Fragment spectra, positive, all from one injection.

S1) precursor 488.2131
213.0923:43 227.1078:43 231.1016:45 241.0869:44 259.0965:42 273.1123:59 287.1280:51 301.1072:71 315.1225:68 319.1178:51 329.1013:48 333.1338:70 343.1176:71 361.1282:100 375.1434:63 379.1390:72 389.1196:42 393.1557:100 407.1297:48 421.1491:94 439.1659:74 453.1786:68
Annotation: Likely formula C22H30O11 ([M+NH4]+, ion C22H34NO11+). Retention 6.6 min.

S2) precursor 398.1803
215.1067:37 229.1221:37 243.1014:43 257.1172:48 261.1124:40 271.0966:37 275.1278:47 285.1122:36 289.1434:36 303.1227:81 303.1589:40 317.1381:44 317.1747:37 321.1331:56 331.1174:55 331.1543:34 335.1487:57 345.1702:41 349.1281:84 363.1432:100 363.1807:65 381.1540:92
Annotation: Composition C19H28NO8+; not identified further. Retention 6.6 min.

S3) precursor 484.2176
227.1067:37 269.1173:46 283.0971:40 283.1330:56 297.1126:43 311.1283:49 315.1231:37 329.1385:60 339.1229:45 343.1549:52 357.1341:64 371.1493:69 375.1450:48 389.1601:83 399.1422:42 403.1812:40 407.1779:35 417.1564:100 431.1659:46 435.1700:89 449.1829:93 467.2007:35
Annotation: Composition C23H34NO10+; not identified further. Retention 6.6 min.

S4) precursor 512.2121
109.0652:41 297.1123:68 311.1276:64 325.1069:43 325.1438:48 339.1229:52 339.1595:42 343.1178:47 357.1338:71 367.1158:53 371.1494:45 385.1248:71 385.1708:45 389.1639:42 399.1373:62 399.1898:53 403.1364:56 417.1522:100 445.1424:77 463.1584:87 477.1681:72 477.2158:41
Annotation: Composition C24H34NO11+; not identified further. This scan alone may not settle the call. Retention 6.6 min.

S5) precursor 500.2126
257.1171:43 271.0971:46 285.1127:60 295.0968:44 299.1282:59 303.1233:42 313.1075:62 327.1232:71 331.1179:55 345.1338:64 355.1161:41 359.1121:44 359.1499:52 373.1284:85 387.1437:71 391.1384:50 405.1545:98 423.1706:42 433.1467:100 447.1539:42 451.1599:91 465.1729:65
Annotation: Composition C23H34NO11+; not identified further. Retention 6.6 min.

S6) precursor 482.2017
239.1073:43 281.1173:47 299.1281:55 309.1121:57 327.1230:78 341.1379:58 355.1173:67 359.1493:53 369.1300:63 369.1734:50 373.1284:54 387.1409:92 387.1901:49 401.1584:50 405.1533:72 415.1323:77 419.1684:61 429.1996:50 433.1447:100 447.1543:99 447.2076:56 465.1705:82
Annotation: Composition C23H32NO10+; not identified further. Retention 6.6 min.

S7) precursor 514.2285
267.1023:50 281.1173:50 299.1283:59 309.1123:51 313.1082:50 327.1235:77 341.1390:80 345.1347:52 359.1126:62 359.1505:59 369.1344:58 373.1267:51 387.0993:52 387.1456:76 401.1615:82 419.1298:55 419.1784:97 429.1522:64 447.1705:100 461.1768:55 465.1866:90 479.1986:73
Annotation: Tentative composition C24H36NO11+. This scan alone may not settle the call. Retention 6.6 min.

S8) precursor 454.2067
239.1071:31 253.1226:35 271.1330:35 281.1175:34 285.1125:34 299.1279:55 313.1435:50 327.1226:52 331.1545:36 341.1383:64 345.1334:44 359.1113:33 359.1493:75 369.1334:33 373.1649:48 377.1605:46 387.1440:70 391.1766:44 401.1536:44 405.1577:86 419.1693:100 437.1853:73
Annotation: Likely formula C22H28O9 ([M+NH4]+, ion C22H32NO9+). Retention 6.6 min.

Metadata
Source given for the study: environmental samples
Mass spectrometer: Q Exactive
Preparation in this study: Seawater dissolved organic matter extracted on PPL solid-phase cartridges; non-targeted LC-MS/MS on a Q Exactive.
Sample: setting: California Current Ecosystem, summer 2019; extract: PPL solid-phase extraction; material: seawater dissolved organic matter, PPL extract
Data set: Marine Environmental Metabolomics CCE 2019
